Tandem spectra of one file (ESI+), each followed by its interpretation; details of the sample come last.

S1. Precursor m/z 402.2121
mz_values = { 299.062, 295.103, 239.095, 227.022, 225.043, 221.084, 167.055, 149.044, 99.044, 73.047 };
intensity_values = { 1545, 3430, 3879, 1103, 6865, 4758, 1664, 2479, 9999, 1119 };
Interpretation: Likely siloxane background ion. tR 22.6 min.

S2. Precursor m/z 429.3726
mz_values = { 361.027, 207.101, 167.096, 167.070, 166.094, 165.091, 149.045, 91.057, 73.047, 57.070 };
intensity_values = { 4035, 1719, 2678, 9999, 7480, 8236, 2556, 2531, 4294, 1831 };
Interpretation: Tentative composition C29H49O2+. This scan alone may not settle the call. Much of the strong signal is not assigned to this ion. tR 22.7 min.

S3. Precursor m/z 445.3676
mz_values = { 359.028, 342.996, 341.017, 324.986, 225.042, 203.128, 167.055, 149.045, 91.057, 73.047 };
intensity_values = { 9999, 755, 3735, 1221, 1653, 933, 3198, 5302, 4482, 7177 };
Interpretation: Likely siloxane background ion. tR 22.7 min.

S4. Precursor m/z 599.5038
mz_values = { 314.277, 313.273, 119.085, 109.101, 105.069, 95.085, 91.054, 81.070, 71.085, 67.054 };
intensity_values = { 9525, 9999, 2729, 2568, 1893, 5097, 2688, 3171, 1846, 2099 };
ann = ["", "C19H37O3+", "C9H11+", "C8H13+", "C8H9+", "C7H11+", "C7H7+", "C6H9+", "C5H11+", "C5H7+"]
Interpretation: Tentative composition C39H67O4+. tR 22.7 min.

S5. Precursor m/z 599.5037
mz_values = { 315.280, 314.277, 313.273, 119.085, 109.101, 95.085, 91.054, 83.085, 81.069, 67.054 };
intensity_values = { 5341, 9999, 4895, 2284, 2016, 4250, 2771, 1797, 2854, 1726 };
ann = ["", "", "C19H37O3+", "C9H11+", "C8H13+", "C7H11+", "C7H7+", "C6H11+", "C6H9+", "C5H7+"]
Interpretation: Tentative composition C39H67O4+. tR 22.7 min.

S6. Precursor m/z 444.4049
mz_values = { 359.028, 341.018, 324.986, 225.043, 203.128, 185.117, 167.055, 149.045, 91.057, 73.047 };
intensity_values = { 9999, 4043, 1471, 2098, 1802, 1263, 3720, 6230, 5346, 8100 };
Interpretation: C26H54NO4+; most likely C26H50O4 as [M+NH4]+. No structure assigned. Much of the strong signal is not assigned to this ion. tR 22.7 min.

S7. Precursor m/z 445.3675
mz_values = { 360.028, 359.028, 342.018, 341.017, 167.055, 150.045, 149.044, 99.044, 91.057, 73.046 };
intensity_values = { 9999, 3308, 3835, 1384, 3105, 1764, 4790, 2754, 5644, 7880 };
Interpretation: Likely siloxane background ion. This scan alone may not settle the call. tR 22.7 min.

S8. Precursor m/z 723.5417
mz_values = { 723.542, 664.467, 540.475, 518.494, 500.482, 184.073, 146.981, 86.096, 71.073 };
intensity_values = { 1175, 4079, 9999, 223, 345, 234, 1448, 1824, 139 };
ann = ["precursor", "C36H68NNaO6P+", "", "", "", "", "C2H5NaO4P+", "C5H12N+", ""]
Interpretation: Tentatively the lipid SM 34:2;O2 (C39H77N2O6P, [M+Na]+). tR 22.7 min.

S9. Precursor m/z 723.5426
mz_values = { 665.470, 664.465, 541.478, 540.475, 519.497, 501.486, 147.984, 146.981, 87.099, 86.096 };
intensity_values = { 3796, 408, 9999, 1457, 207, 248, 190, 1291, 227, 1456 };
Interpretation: Ion formula C39H77N2NaO6P+; adduct and structure open. tR 22.7 min.

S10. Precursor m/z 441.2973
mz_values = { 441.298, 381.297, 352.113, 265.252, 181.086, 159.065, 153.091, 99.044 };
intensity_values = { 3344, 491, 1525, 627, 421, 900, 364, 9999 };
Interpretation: Formula candidates: C21H46O7P+ (score 0.51, explains 76%); C26H42NaO4+ (score 0.15, explains 85%). If right, neutral C21H45O7P, [M+H]+. Under C21H46O7P+: fragment formulas: 265.252 C18H33O+, 181.086 C10H13O3+, 159.065 C7H11O4+, 99.044 C5H7O2+. tR 22.8 min.

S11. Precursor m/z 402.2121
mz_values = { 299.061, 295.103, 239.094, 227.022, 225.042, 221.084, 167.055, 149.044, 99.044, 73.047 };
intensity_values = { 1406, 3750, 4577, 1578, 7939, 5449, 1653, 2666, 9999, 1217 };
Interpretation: Likely siloxane background ion. tR 22.8 min.

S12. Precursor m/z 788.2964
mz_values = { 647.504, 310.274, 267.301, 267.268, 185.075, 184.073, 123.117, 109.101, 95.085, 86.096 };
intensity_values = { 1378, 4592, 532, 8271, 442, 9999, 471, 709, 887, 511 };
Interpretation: Fragments with one fitting formula: 109.101 C8H13+, 95.085 C7H11+, 86.096 C5H12N+. tR 22.8 min.

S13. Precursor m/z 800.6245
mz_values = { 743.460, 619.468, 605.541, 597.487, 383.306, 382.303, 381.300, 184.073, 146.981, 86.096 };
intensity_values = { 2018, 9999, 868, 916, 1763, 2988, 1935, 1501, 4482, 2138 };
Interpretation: Tentative composition C45H86NO10+. This spectrum alone may not be enough to confirm it. tR 22.9 min.

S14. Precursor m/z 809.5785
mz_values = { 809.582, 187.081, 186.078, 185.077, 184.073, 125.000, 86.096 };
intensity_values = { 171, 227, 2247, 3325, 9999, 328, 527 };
ann = ["precursor", "", "", "", "C5H15NO4P+", "", "C5H12N+"]
Interpretation: Tentative composition C45H82N2O8P+. tR 22.9 min.

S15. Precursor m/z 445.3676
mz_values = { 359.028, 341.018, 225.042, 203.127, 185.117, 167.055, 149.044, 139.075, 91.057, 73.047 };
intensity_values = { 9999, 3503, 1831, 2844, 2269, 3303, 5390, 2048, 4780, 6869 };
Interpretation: Likely siloxane background ion. tR 22.9 min.

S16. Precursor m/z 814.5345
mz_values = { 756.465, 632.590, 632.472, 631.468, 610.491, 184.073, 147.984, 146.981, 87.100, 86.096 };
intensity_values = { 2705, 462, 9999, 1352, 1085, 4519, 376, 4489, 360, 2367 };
ann = ["C42H70NaO8P+•", "", "", "", "C34H70NNaO4P+", "", "", "C2H5NaO4P+", "", "C5H12N+"]
Interpretation: C45H78NNaO8P+; most likely C45H78NO8P as [M+Na]+. No structure assigned. Likely class: Glycerophospholipids. This scan alone may not settle the call. tR 22.9 min.

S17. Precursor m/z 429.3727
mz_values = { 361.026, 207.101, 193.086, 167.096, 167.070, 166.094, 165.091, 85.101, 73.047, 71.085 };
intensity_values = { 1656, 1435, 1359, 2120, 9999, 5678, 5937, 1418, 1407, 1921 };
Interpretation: Ion formula C29H49O2+; adduct and structure open. Much of the strong signal is not assigned to this ion. tR 22.9 min.

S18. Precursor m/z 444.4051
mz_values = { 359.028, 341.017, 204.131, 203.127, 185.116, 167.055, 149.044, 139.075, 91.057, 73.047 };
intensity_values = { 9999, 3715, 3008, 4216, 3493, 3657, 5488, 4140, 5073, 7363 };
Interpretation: C26H54NO4+; most likely C26H50O4 as [M+NH4]+. No structure assigned. Much of the strong signal is not assigned to this ion. tR 22.9 min.

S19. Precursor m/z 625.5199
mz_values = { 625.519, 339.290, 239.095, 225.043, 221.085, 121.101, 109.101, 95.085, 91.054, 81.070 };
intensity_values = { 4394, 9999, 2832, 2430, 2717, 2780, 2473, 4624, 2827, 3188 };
ann = ["precursor", "", "", "", "", "C9H13+", "C8H13+", "C7H11+", "C7H7+", "C6H9+"]
Interpretation: Ion formula C41H69O4+; adduct and structure open. Likely class: Glycerolipids. tR 22.9 min.

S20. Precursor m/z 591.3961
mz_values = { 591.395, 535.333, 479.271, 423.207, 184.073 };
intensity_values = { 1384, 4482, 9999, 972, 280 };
ann = ["precursor", "C34H48O3P+", "C30H40O3P+", "C26H32O3P+", ""]
Interpretation: C38H56O3P+; most likely C38H55O3P as [M+H]+. No structure assigned. Likely class: Benzene and substituted derivatives. tR 22.9 min.
Possible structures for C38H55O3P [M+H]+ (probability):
  (4-tert-butylphenyl) bis(2,4-ditert-butylphenyl) phosphite, CC(C)(C)c1ccc(OP(Oc2ccc(C(C)(C)C)cc2C(C)(C)C)Oc2ccc(C(C)(C)C)cc2C(C)(C)C)cc1 12%
  not listed 88%

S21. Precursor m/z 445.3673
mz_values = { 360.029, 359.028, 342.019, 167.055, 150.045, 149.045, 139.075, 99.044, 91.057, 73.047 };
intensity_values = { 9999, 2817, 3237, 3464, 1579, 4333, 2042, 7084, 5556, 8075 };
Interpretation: Likely siloxane background ion. This scan alone may not settle the call. tR 23.0 min.

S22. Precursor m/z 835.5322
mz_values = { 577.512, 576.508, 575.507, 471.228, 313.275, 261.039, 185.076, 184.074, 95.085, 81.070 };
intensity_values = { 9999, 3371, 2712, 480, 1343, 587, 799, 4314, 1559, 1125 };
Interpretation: Fragments with one fitting formula: 95.085 C7H11+, 81.070 C6H9+. tR 23.0 min.

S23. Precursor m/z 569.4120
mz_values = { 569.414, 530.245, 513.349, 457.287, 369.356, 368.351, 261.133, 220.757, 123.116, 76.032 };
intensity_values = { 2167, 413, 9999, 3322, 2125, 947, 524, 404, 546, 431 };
ann = ["precursor", "", "C32H50O3P+", "C28H42O3P+", "", "", "", "", "C9H15+", ""]
Interpretation: Tentative composition C36H58O3P+. This scan alone may not settle the call. tR 23.0 min.
Possible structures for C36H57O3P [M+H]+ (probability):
  CCCCC(CC)COp1oc2c(C(C)(C)C)cc(C(C)(C)C)cc2c2cc(C(C)(C)C)cc(C(C)(C)C)c2o1 17%
  CCCCC(CC)COp1oc2c(C(C)(C)C)cc(CC(C)C)cc2c2cc(CC(C)C)cc(C(C)(C)C)c2o1 3%
  not listed 80%

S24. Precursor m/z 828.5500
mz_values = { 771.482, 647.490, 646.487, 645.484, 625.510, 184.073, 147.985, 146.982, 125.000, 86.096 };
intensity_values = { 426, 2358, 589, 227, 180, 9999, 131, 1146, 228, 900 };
ann = ["", "", "", "", "", "", "", "C2H5NaO4P+", "", "C5H12N+"]
Interpretation: Tentative composition C46H80NNaO8P+. tR 23.0 min.

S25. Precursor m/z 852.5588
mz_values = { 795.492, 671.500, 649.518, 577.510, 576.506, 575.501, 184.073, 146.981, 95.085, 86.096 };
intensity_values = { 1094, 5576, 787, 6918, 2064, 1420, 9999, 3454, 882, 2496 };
ann = ["", "C38H72O7P+", "", "", "", "C37H67O4+", "C5H15NO4P+", "", "C7H11+", ""]
Interpretation: Ion formula C43H83NO13P+; adduct and structure open. This scan alone may not settle the call. tR 23.0 min.

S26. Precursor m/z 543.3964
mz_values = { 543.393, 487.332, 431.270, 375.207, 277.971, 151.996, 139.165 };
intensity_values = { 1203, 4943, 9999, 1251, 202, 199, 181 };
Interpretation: Neutral losses: C4H8 to 487.332. Formula candidates: C34H56O3P+ (score 0.80, explains 83%). If right, neutral C34H55O3P, [M+H]+. Under C34H56O3P+: assigned ions: 487.332 C30H48O3P+, 431.270 C26H40O3P+, 375.207 C22H32O3P+. tR 23.0 min.

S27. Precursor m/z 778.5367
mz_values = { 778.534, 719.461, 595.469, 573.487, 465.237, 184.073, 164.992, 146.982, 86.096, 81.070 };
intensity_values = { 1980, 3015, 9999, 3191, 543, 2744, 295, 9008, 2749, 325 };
ann = ["precursor", "C39H69NaO8P+", "", "C37H65O4+", "C23H39NaO6P+", "", "", "C2H5NaO4P+", "C5H12N+", ""]
Interpretation: Tentative composition C42H78NNaO8P+. Likely class: Glycerophospholipids. tR 23.0 min.

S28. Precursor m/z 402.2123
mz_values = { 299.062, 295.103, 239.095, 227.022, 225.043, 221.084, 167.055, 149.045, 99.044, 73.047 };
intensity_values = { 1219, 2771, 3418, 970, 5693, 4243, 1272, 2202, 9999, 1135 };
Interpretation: Likely siloxane background ion. tR 23.0 min.

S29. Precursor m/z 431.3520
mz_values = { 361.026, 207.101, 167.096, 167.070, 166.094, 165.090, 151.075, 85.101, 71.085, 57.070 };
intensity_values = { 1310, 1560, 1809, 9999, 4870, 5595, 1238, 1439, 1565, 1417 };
ann = ["", "C12H15O3+", "", "C9H11O3+", "", "C10H13O2+", "C9H11O2+", "C6H13+", "C5H11+", "C4H9+"]
Interpretation: Tentative composition C28H47O3+. This scan alone may not settle the call. tR 23.0 min.

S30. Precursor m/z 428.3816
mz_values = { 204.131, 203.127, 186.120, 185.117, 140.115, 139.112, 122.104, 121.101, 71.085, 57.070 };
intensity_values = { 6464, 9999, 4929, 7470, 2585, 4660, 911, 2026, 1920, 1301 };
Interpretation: C26H51O4+; most likely C26H50O4 as [M+H]+. No structure assigned. Likely class: Fatty Acyls. The selected precursor is its M+1 isotope peak. tR 23.0 min.

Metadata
Organism or sample type: Homo sapiens
Instrument: Orbitrap Eclipse
Material: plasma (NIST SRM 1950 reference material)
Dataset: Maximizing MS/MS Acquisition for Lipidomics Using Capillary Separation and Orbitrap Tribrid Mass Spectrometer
Keywords: lipidomics, nanoLC, tribrid instrument
